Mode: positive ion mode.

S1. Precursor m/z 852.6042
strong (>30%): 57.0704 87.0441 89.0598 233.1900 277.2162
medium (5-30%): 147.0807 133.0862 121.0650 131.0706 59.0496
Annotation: Ion formula probably C44H86NO14+. Estimated probability 0.55. Observed at 366 s.
Annotated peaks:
- 277.2162 C18H29O2+
- 233.1900 C16H25O+
- 147.0807 C10H11O+
- 133.0862 C6H13O3+
- 131.0706 C6H11O3+
- 121.0650 C8H9O+
- 89.0598 C4H9O2+
- 87.0441 C4H7O2+
- 59.0496 C3H7O+
- 57.0704 C4H9+

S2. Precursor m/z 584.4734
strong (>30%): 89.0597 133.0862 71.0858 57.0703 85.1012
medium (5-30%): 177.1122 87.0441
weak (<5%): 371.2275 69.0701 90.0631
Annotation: [M+NH4]+ of C30H62O9; a weak lead is CCCCCCCCCCCCCCOCCOCCOCCOCCOCCOCCOCCOCCO or something close to it. Likely class: Organooxygen compounds. Estimated probability 0.51. Observed at 367 s.
Structure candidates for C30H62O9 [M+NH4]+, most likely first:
- CCCCCCCCCCCCCCOCCOCCOCCOCCOCCOCCOCCOCCO 0.51
- other 0.49
Annotated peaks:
- 371.2275 C16H35O9+
- 177.1122 C8H17O4+
- 133.0862 C6H13O3+
- 89.0597 C4H9O2+
- 87.0441 C4H7O2+
- 85.1012 C6H13+
- 71.0858 C5H11+
- 69.0701 C5H9+
- 57.0703 C4H9+

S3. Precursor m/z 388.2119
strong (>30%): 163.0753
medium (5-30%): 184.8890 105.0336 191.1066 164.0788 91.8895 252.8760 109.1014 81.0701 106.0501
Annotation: Ion C22H30NO5+, likely [M+NH4]+ of C22H26O5; structure open. Estimated probability 0.84. Observed at 368 s.
Annotated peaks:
- 191.1066 C12H15O2+ loss of C10H15NO3
- 163.0753 C10H11O2+
- 109.1014 C8H13+
- 105.0336 C7H5O+
- 81.0701 C6H9+

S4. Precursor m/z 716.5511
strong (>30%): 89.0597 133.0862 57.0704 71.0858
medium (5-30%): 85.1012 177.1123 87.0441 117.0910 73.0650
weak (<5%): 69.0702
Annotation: [M+NH4]+ of C36H74O12; a weak lead is CCCCCCCCCCCCCCOCCOCCOCCOCCOCCOCCOCCOCCOCCOCCOCCO or something close to it. Likely class: Organooxygen compounds. Estimated probability 0.57. Observed at 368 s.
Structure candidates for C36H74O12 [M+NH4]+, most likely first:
- CCCCCCCCCCCCCCOCCOCCOCCOCCOCCOCCOCCOCCOCCOCCOCCO 0.57
- other 0.43
Annotated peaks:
- 177.1123 C8H17O4+
- 133.0862 C6H13O3+
- 117.0910 C6H13O2+
- 89.0597 C4H9O2+
- 87.0441 C4H7O2+
- 85.1012 C6H13+
- 73.0650 C4H9O+
- 71.0858 C5H11+
- 69.0702 C5H9+
- 57.0704 C4H9+

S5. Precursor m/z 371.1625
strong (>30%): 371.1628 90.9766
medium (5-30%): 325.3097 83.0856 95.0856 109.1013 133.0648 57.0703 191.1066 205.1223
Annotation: Composition C25H23O3+; not identified further. Possibly formed in the source. Observed at 368 s.

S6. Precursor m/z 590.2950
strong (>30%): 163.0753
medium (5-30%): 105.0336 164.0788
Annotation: Ion C31H44NO10+, likely [M+NH4]+ of C31H40O10; structure open. Estimated probability 0.88. Observed at 369 s.
Annotated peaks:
- 163.0753 C10H11O2+
- 105.0336 C7H5O+

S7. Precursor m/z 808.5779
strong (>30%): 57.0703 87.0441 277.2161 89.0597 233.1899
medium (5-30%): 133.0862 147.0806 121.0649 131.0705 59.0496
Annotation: Ion C42H82NO13+, likely [M+NH4]+ of C42H78O13; structure open. Estimated probability 0.81. Observed at 369 s.
Structure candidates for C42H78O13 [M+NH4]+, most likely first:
- CCCCCCCCc1ccc(OCCOCCOCCOCCOCCOCCOCCOCCOCCOCCOCCOCCOCCCC)cc1 0.07
- CC(C)CCCCC(CC(C)C)c1ccc(OCCOCCOCCOCCOCCOCCOCCOCCOCCOCCOCCOCCO)cc1 0.03
- other 0.90
Annotated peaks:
- 277.2161 C18H29O2+
- 233.1899 C16H25O+
- 147.0806 C10H11O+
- 133.0862 C6H13O3+
- 131.0705 C6H11O3+
- 121.0649 C8H9O+
- 89.0597 C4H9O2+
- 87.0441 C4H7O2+
- 59.0496 C3H7O+
- 57.0703 C4H9+

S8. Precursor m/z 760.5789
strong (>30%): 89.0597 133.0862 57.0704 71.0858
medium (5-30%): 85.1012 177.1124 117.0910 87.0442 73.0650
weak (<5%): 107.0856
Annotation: [M+NH4]+ of C38H78O13; a weak lead is CCCCCCCCCCCCCCOCCOCCOCCOCCOCCOCCOCCOCCOCCOCCOCCOCCO or something close to it. Likely class: Organooxygen compounds. Estimated probability 0.52. Observed at 369 s.
Structure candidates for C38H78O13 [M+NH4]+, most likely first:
- CCCCCCCCCCCCCCOCCOCCOCCOCCOCCOCCOCCOCCOCCOCCOCCOCCO 0.52
- other 0.48
Annotated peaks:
- 177.1124 C8H17O4+
- 133.0862 C6H13O3+
- 117.0910 C6H13O2+
- 89.0597 C4H9O2+
- 87.0442 C4H7O2+
- 85.1012 C6H13+
- 73.0650 C4H9O+
- 71.0858 C5H11+
- 57.0704 C4H9+

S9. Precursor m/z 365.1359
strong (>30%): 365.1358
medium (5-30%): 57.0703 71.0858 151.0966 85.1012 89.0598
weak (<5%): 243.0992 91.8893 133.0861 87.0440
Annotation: Ion formula probably C20H22NaO5+. Estimated probability 0.66. Observed at 370 s.
Annotated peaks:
- 365.1358 precursor
- 243.0992 C13H16NaO3+ loss of C7H6O2
- 151.0966 C6H15O4+
- 87.0440 C4H7O2+
- 85.1012 C6H13+
- 71.0858 C5H11+
- 57.0703 C4H9+

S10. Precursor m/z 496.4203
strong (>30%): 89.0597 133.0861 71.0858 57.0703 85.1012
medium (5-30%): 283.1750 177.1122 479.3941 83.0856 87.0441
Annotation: [M+NH4]+ of C26H54O7; a weak lead is 3,6,9,12,15,18-Hexaoxadotriacontan-1-ol, CCCCCCCCCCCCCCOCCOCCOCCOCCOCCOCCO or something close to it. Likely class: Organooxygen compounds. Estimated probability 0.58. Observed at 370 s.
Structure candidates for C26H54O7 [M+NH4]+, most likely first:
- 3,6,9,12,15,18-Hexaoxadotriacontan-1-ol, CCCCCCCCCCCCCCOCCOCCOCCOCCOCCOCCO 0.58
- other 0.42
Annotated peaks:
- 479.3941 C26H55O7+ loss of NH3
- 283.1750 C12H27O7+
- 87.0441 C4H7O2+
- 85.1012 C6H13+
- 83.0856 C6H11+
- 71.0858 C5H11+
- 57.0703 C4H9+

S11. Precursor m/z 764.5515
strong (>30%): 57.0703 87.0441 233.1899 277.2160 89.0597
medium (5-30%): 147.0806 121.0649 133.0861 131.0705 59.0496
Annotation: Ion C40H78NO12+, likely [M+NH4]+ of C40H74O12; structure open. Estimated probability 0.89. Observed at 370 s.
Structure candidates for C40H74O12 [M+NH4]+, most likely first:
- CCCCOCCOCCOCCOCCOCCOCCOCCOCCOCCOCCOCCOc1ccc(C(C)(C)CC(C)(C)C)cc1 (in silico) 0.06
- CCCCCCCCc1ccc(OCCOCCOCCOCCOCCOCCOCCOCCOCCOCCOCCOCCCC)cc1 0.04
- CC(C)(C)CC(C)(C)c1ccc(OCCOCCOCCOCCOCCOCCOCCOCCOCCOCCOCCOC(C)(C)C)cc1 (in silico) 0.04
- other 0.86
Annotated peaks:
- 277.2160 C18H29O2+
- 233.1899 C16H25O+
- 147.0806 C10H11O+
- 133.0861 C6H13O3+
- 131.0705 C6H11O3+
- 121.0649 C8H9O+
- 89.0597 C4H9O2+
- 87.0441 C4H7O2+
- 59.0496 C3H7O+
- 57.0703 C4H9+

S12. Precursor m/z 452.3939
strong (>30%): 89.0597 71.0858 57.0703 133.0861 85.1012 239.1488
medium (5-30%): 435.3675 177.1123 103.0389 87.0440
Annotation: [M+NH4]+ of C24H50O6; a weak lead is CCCCCCCCCCCCCCOCCOCCOCCOCCOCCO or something close to it. Likely class: Organooxygen compounds. Estimated probability 0.56. Observed at 371 s.
Structure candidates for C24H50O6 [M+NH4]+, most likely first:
- CCCCCCCCCCCCCCOCCOCCOCCOCCOCCO 0.56
- other 0.44
Annotated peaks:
- 435.3675 C24H51O6+ loss of NH3
- 239.1488 C10H23O6+
- 103.0389 C4H7O3+
- 87.0440 C4H7O2+
- 85.1012 C6H13+
- 71.0858 C5H11+
- 57.0703 C4H9+

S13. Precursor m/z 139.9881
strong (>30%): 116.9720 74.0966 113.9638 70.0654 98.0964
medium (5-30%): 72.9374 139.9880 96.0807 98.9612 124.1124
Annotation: Formula: undetermined. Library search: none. Observed at 372 s.

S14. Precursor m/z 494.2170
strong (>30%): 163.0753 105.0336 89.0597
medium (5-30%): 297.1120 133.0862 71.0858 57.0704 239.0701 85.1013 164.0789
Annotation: Ion formula probably C28H32NO7+. Estimated probability 0.51. Observed at 372 s.
Annotated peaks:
- 297.1120 C18H17O4+ loss of C10H15NO3
- 239.0701 C15H11O3+
- 163.0753 C10H11O2+
- 105.0336 C7H5O+
- 85.1013 C6H13+
- 71.0858 C5H11+
- 57.0704 C4H9+

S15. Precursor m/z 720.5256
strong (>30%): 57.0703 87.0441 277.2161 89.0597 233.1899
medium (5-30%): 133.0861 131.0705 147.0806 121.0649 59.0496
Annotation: Ion C38H74NO11+, likely [M+NH4]+ of C38H70O11; structure open. Estimated probability 0.90. Observed at 373 s.
Annotated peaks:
- 277.2161 C18H29O2+
- 233.1899 C16H25O+
- 147.0806 C10H11O+
- 131.0705 C6H11O3+
- 121.0649 C8H9O+
- 87.0441 C4H7O2+
- 59.0496 C3H7O+
- 57.0703 C4H9+

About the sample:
Species: Homo sapiens
Acquired on: Q Exactive
Preparation in this study: Swab extracts dissolved in methanol:water (50:50); 5 ul injection; Q Exactive Thermo mass spectrometer, LC-MS/MS.
Study design: Pilot test of skin swab samples from people analysed by untargeted LC-MS/MS.
Material: skin swab
Method: Q Exactive, LC-MS/MS
Extract: methanol:water (50:50)
Dataset: CMI Loreal pilot swab samples test
